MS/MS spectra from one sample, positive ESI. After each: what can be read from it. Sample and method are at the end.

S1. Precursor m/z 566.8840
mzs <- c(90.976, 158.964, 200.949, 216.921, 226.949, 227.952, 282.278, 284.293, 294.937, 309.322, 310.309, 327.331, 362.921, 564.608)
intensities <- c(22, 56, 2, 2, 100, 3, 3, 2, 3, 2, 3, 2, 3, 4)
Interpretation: Reads as inorganic or metal-containing ion. Estimated probability 0.80. It comes off at 638 s.

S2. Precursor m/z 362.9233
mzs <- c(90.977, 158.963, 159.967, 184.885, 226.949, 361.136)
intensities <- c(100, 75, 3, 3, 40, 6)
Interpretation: Reads as inorganic or metal-containing ion. Estimated probability 0.80. It comes off at 642 s.

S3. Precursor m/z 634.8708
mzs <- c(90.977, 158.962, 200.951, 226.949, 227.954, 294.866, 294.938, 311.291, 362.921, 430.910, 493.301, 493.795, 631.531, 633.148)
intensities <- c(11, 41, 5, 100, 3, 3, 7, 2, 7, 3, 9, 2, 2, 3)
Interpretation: Reads as inorganic or metal-containing ion. Estimated probability 0.80. It comes off at 630 s.

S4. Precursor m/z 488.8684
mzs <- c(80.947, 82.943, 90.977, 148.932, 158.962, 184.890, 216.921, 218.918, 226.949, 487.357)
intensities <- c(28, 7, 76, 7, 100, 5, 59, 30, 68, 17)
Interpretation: Reads as inorganic or metal-containing ion. Estimated probability 0.80. It comes off at 639 s.

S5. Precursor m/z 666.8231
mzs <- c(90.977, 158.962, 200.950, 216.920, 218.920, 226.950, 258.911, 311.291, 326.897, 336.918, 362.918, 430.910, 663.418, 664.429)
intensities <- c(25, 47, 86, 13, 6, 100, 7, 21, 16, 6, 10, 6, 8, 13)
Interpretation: Reads as inorganic or metal-containing ion. Estimated probability 0.80. It comes off at 635 s.

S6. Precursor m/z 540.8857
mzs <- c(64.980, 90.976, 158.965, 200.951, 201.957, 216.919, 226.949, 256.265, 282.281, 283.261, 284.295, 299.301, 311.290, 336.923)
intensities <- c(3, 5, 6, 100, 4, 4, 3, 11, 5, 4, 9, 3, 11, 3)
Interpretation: Reads as inorganic or metal-containing ion. Estimated probability 0.80. It comes off at 638 s.

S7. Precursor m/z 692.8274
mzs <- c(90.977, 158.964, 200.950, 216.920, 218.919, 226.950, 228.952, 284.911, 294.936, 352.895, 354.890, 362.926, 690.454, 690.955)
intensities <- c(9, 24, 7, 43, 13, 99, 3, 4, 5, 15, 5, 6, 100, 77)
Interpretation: Reads as inorganic or metal-containing ion. Estimated probability 0.80. It comes off at 630 s.

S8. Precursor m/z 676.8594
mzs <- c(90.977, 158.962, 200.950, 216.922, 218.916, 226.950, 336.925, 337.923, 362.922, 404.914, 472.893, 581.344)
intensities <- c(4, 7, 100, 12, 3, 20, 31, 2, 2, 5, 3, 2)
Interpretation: Reads as inorganic or metal-containing ion. Estimated probability 0.80. It comes off at 643 s.

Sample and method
Source given for the study: Marine Sediment
Acquired on: impact
This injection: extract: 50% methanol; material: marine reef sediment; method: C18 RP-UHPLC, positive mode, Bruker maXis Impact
Study: SEED Sediment Samples Dec 2018
